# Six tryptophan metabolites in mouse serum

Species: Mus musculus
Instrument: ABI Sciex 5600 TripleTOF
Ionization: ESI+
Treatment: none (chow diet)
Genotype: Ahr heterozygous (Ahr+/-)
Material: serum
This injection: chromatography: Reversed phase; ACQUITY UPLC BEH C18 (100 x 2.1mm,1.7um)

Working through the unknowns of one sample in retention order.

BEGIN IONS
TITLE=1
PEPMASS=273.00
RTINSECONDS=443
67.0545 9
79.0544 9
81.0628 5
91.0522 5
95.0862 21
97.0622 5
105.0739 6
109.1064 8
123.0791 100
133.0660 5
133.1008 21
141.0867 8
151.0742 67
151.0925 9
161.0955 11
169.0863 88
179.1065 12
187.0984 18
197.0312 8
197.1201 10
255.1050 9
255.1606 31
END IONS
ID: Fragments with one fitting formula: 67.0545 C5H7+.

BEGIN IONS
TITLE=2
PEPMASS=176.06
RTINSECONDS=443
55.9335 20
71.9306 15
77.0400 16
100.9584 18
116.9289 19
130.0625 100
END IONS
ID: Likely inorganic or metal-containing ion. A better scan would help confirm this.

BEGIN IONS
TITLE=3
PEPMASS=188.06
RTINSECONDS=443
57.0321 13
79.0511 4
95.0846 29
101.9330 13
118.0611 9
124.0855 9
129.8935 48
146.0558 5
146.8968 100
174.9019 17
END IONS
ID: Likely inorganic or metal-containing ion.

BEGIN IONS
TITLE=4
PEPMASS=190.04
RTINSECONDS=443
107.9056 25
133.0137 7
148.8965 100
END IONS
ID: Likely inorganic or metal-containing ion. A better scan would help confirm this.

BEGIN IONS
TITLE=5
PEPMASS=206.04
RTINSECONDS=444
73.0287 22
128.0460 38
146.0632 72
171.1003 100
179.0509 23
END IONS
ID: Likely inorganic or metal-containing ion. A better scan would help confirm this.

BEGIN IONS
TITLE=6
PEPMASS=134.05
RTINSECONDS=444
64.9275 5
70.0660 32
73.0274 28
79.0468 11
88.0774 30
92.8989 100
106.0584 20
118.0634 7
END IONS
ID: Likely inorganic or metal-containing ion. A better scan would help confirm this.

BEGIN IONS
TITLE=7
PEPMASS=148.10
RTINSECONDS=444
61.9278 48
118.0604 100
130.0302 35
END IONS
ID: Likely inorganic or metal-containing ion. A better scan would help confirm this.

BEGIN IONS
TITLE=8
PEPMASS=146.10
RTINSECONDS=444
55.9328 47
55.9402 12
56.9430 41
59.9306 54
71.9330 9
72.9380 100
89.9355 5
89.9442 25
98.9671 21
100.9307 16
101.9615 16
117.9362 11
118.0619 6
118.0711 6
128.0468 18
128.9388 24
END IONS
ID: Likely inorganic or metal-containing ion.

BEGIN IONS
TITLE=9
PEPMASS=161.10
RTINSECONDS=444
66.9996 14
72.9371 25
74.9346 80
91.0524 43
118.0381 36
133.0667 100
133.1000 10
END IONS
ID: Likely inorganic or metal-containing ion. A better scan would help confirm this.

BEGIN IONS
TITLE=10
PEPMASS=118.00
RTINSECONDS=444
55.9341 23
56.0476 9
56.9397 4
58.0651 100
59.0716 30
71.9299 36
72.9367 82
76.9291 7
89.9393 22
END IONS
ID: Likely inorganic or metal-containing ion.

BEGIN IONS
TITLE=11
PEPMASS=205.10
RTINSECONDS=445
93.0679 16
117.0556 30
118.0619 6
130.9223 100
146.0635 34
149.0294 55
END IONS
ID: Likely inorganic or metal-containing ion. A better scan would help confirm this.

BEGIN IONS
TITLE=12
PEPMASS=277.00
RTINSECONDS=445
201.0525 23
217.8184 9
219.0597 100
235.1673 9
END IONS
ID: Likely inorganic or metal-containing ion. A better scan would help confirm this.

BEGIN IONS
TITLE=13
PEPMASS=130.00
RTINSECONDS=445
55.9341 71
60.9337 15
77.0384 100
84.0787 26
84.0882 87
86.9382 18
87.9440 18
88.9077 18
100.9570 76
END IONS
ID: Likely inorganic or metal-containing ion. A better scan would help confirm this.

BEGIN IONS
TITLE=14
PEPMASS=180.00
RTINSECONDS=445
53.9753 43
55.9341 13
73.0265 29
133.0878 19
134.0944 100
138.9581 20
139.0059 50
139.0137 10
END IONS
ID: Likely inorganic or metal-containing ion. A better scan would help confirm this.

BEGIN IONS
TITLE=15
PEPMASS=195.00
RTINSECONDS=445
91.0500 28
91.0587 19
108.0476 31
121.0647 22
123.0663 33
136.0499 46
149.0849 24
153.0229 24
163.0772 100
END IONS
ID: No annotation.

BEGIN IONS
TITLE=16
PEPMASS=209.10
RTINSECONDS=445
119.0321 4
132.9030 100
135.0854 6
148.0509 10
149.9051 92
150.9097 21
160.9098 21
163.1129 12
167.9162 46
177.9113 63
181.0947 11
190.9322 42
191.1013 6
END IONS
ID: Likely inorganic or metal-containing ion.

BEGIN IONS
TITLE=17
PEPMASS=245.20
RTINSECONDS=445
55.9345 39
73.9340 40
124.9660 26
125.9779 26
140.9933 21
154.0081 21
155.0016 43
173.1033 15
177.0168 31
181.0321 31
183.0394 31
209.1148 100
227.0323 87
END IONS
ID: Likely inorganic or metal-containing ion. A better scan would help confirm this.

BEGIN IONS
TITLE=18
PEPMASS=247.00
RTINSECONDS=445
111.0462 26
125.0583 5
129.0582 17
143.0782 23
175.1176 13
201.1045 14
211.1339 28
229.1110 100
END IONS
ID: Likely inorganic or metal-containing ion. A better scan would help confirm this.

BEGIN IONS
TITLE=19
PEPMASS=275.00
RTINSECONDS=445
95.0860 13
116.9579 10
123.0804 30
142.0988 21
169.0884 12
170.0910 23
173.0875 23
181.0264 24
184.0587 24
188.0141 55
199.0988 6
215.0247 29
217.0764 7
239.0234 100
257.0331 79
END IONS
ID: Not annotated.

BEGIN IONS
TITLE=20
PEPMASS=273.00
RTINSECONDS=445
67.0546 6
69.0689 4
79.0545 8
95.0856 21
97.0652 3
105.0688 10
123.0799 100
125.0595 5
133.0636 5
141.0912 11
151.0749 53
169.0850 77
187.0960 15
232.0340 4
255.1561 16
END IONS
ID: Fragments with one fitting formula: 67.0546 C5H7+.

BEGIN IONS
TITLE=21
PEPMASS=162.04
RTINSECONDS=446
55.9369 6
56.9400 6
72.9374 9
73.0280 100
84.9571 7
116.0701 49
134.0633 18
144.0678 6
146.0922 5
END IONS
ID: Fragments with one fitting formula: 73.0280 C3H5O2+.

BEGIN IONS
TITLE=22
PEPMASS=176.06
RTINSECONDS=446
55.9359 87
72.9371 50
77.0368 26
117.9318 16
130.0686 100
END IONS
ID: Likely inorganic or metal-containing ion. A better scan would help confirm this.
